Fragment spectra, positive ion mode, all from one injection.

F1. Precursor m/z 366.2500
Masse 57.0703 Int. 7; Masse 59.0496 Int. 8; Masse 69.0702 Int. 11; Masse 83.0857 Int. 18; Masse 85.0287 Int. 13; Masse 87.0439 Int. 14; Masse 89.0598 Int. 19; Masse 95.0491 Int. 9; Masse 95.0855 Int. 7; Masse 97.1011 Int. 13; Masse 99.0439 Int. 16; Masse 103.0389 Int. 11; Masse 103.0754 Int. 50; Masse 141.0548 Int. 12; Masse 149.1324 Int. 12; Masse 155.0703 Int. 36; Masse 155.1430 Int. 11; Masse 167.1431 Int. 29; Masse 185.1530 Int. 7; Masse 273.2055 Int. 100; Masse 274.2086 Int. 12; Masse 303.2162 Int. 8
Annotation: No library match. Formula: undetermined. Small ions: 167.1431 C11H19O+, 155.0703 C8H11O3+, 103.0754 C5H11O2+, 99.0439 C5H7O2+, 89.0598 C4H9O2+, 87.0439 C4H7O2+, 85.0287 C4H5O2+, 83.0857 C6H11+. Eluted at 271 s.

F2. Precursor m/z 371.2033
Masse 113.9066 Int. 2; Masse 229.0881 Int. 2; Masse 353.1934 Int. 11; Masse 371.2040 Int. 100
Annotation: Ion formula probably C17H32NaO7+. Eluted at 272 s.

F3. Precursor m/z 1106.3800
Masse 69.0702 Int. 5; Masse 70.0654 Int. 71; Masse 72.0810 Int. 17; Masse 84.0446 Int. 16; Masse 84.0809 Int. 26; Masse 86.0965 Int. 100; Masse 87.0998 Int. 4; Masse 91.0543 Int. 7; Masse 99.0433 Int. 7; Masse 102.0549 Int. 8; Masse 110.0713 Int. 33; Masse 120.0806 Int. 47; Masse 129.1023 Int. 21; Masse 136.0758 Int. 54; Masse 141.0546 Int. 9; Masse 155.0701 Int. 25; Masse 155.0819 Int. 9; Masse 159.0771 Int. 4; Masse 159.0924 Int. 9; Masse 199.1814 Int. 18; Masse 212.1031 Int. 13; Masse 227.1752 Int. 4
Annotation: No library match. Formula: undetermined. Small ions: 155.0701 C8H11O3+, 136.0758 C8H10NO+, 129.1023 C6H13N2O+, 120.0806 C8H10N+, 110.0713 C5H8N3+, 86.0965 C5H12N+, 84.0809 C5H10N+, 70.0654 C4H8N+. Eluted at 280 s.

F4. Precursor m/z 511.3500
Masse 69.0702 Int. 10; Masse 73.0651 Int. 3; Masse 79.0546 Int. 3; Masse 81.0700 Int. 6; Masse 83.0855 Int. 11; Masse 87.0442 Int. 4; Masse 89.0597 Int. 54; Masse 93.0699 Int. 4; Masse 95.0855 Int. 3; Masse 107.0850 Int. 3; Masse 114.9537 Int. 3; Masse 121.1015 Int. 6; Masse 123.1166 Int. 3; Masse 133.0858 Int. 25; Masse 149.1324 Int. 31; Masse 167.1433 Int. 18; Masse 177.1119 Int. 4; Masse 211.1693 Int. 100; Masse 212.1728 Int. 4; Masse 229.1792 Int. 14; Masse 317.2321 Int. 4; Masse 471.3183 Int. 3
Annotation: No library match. Ranked ion formulas (unconfirmed): C24H52N2O7P+ 0.24. Small ions: 167.1433 C11H19O+, 149.1324 C11H17+, 133.0858 C6H13O3+, 121.1015 C9H13+, 89.0597 C4H9O2+, 83.0855 C6H11+, 81.0700 C6H9+, 69.0702 C5H9+. Eluted at 285 s.

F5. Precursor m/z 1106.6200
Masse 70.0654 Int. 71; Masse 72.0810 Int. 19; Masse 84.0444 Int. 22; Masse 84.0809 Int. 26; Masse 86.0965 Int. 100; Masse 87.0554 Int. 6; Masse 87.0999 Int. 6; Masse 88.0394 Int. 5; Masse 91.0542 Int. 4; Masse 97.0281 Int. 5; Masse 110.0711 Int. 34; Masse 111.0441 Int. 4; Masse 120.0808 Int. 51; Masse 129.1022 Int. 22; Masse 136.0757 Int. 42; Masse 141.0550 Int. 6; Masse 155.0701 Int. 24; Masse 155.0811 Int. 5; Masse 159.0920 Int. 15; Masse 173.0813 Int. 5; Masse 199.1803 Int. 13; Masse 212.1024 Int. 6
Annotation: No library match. Formula: undetermined. Small ions: 155.0701 C8H11O3+, 136.0757 C8H10NO+, 129.1022 C6H13N2O+, 120.0808 C8H10N+, 110.0711 C5H8N3+, 86.0965 C5H12N+, 84.0809 C5H10N+, 70.0654 C4H8N+. Eluted at 289 s.

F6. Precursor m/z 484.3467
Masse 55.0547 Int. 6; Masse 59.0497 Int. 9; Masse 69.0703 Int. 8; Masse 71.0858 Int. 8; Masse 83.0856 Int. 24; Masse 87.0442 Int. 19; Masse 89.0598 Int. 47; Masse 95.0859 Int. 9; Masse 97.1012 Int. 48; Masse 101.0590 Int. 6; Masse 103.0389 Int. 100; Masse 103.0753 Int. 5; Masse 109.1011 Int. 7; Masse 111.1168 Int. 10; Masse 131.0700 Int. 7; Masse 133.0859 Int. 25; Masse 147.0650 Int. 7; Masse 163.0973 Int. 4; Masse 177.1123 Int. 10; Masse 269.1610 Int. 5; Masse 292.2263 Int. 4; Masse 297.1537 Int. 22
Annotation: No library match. Ranked ion formulas (unconfirmed): C23H50NO9+ 0.47. Small ions: 133.0859 C6H13O3+, 111.1168 C8H15+, 103.0389 C4H7O3+, 97.1012 C7H13+, 89.0598 C4H9O2+, 87.0442 C4H7O2+, 83.0856 C6H11+, 59.0497 C3H7O+. Eluted at 296 s.

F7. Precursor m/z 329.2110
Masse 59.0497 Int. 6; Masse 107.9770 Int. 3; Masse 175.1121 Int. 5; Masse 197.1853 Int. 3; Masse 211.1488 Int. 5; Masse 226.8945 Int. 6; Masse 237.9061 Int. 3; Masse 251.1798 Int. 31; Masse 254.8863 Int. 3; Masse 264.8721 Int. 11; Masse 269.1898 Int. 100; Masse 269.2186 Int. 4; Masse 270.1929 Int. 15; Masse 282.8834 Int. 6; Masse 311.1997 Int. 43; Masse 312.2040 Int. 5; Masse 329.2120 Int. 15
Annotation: Fragments: 311.1997 C21H27O2+, 269.1898 C19H25O+. Likely formula C21H28O3 ([M+H]+, ion C21H29O3+). Eluted at 302 s.

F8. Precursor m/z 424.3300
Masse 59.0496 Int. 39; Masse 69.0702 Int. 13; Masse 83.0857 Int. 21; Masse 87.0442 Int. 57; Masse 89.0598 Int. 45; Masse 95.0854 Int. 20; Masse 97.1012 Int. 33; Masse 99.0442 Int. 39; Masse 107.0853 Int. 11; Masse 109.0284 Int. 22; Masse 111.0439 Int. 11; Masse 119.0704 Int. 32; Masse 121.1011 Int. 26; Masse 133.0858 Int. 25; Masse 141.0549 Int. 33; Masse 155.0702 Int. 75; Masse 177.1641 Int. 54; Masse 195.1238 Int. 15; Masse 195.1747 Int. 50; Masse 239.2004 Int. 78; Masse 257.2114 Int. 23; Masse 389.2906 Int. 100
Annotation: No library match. Formula: undetermined. Small ions: 155.0702 C8H11O3+, 141.0549 C7H9O3+, 119.0704 C5H11O3+, 99.0442 C5H7O2+, 97.1012 C7H13+, 89.0598 C4H9O2+, 87.0442 C4H7O2+, 59.0496 C3H7O+. Eluted at 303 s.

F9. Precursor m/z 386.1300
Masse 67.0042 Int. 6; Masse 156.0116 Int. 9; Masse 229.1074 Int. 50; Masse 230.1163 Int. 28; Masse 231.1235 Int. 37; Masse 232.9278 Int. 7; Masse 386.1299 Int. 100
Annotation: Fragment formulas: 231.1235 C12H15N4O+, 156.0116 C6H6NO2S+. Likely formula C18H19N5O3S ([M+H]+, ion C18H20N5O3S+). Class: Benzene and substituted derivatives. Eluted at 307 s.
Candidates for C18H19N5O3S [M+H]+, with the chance of each: Nc1ccc(S(=O)(=O)Nc2nc3ccccc3nc2N2CCOCC2)cc1 11%; something else 89%

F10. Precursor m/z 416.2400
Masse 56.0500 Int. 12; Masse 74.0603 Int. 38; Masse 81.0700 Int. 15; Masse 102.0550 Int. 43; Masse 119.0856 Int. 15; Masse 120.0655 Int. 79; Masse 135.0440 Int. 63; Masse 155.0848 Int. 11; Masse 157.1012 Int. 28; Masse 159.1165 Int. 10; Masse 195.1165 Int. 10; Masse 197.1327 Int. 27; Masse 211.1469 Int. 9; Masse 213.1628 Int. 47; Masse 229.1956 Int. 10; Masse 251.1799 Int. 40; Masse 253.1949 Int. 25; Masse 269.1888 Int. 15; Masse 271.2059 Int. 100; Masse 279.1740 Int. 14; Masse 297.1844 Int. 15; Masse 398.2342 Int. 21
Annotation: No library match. Formula: undetermined. Small ions: 159.1165 C12H15+, 157.1012 C12H13+, 120.0655 C4H10NO3+, 119.0856 C9H11+, 102.0550 C4H8NO2+, 81.0700 C6H9+, 74.0603 C3H8NO+, 56.0500 C3H6N+. Eluted at 308 s.

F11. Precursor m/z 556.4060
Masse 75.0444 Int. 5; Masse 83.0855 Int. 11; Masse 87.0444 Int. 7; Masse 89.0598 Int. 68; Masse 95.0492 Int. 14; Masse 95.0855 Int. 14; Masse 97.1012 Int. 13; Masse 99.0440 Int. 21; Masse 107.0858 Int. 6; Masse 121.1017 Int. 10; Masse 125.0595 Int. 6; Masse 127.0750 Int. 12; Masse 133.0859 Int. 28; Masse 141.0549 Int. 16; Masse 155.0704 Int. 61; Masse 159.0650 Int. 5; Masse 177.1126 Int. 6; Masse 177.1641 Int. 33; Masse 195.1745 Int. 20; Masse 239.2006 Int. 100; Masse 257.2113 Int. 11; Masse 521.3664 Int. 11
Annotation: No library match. Ranked ion formulas (unconfirmed): C27H58NO10+ 0.34. Small ions: 155.0704 C8H11O3+, 141.0549 C7H9O3+, 133.0859 C6H13O3+, 99.0440 C5H7O2+, 97.1012 C7H13+, 95.0855 C7H11+, 95.0492 C6H7O+, 89.0598 C4H9O2+. Eluted at 312 s.

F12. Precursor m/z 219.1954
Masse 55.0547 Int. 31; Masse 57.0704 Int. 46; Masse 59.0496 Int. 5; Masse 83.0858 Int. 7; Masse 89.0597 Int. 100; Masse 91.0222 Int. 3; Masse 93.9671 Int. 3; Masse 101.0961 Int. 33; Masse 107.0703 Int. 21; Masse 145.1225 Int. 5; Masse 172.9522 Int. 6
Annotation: Main product ions: 101.0961 C6H13O+, 57.0704 C4H9+, 55.0547 C4H7+. Likely 1-[2-(2-butoxyethoxy)ethoxy]butane, CCCCOCCOCCOCCCC (C12H26O3, [M+H]+). Class: Organooxygen compounds. Eluted at 335 s.
Candidates for C12H26O3 [M+H]+, with the chance of each: 1-[2-(2-butoxyethoxy)ethoxy]butane, CCCCOCCOCCOCCCC 72%; something else 28%

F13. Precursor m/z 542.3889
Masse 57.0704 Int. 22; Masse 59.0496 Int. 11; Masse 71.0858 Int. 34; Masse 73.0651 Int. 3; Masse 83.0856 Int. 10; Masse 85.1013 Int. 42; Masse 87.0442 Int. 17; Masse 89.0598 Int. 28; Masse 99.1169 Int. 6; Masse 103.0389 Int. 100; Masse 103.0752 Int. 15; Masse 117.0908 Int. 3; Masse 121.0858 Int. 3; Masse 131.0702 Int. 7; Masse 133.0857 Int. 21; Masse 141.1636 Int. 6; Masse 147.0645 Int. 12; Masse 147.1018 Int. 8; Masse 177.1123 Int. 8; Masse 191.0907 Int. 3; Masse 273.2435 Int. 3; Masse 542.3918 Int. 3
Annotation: Fragments: 103.0389 C4H7O3+, 85.1013 C6H13+, 71.0858 C5H11+. [M+NH4]+ of C26H52O10; a weak lead is CCCCCCCCCCOCCOCCOCCOCCOCCOCCOCCOCC(=O)O or something close to it. Class: Carboxylic acids and derivatives. Eluted at 361 s.
Candidates for C26H52O10 [M+NH4]+, with the chance of each: CCCCCCCCCCOCCOCCOCCOCCOCCOCCOCCOCC(=O)O 69%; something else 31%

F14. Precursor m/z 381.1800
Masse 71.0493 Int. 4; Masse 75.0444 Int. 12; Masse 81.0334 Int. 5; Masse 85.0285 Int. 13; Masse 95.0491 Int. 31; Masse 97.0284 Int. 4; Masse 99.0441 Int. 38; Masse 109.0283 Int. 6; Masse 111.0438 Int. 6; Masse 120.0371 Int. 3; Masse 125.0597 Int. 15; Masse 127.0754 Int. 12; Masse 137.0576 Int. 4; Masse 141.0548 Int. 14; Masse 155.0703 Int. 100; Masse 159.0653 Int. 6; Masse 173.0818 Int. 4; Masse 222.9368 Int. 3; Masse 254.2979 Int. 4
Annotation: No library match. Ranked ion formulas (unconfirmed): C18H31NaO5P+ 0.13; C14H29N4O6S+ 0.10. Small ions: 155.0703 C8H11O3+, 141.0548 C7H9O3+, 127.0754 C7H11O2+, 125.0597 C7H9O2+, 99.0441 C5H7O2+, 95.0491 C6H7O+, 85.0285 C4H5O2+, 75.0444 C3H7O2+. Eluted at 364 s.

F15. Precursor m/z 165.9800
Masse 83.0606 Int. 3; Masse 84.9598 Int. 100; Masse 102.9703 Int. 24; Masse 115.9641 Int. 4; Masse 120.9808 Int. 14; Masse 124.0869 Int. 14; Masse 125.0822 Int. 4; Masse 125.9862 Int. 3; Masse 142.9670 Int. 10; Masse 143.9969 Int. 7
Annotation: Reads as inorganic or metal-containing ion. Eluted at 434 s.

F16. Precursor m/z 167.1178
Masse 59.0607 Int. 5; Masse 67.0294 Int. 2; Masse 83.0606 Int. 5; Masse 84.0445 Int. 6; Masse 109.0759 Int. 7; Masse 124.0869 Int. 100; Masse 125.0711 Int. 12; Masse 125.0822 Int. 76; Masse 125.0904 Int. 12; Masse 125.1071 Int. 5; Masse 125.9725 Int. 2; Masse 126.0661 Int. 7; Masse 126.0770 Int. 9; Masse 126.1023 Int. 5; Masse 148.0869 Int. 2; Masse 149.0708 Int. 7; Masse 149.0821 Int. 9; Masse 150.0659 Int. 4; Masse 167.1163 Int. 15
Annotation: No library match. Formula: undetermined. Precursor loses C3H6 to 125.0711. Small ions: 126.1023 C6H12N3+, 125.1071 C7H13N2+, 125.0822 C5H9N4+, 125.0711 C6H9N2O+, 124.0869 C6H10N3+, 109.0759 C6H9N2+, 84.0445 C4H6NO+. Eluted at 556 s.

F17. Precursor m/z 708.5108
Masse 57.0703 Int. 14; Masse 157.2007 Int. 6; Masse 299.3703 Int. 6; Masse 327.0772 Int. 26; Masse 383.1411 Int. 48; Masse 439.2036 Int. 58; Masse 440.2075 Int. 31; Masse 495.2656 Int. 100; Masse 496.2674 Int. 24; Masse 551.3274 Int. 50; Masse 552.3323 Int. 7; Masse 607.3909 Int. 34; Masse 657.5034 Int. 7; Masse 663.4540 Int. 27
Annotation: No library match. Ranked ion formulas (unconfirmed): C44H71NO4P+ 0.17. Precursor loses C2H7N to 663.4540. Small ions: 57.0703 C4H9+. Eluted at 610 s.

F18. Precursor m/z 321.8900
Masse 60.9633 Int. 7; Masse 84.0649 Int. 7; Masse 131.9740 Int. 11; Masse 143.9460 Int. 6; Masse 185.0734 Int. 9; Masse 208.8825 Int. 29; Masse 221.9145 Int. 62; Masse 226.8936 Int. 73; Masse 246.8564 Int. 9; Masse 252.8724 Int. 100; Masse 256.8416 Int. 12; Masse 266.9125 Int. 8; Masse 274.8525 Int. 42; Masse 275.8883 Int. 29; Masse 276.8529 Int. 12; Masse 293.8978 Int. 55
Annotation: Reads as inorganic or metal-containing ion. Eluted at 738 s.

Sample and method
Organism or sample type: Homo sapiens
Instrument: Q Exactive
Preparation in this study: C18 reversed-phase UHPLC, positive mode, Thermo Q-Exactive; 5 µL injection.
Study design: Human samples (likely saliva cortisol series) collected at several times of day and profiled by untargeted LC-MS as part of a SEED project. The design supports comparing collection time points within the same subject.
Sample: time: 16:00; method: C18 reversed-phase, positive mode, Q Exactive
Title: SEED - - part 1 Jan 2018
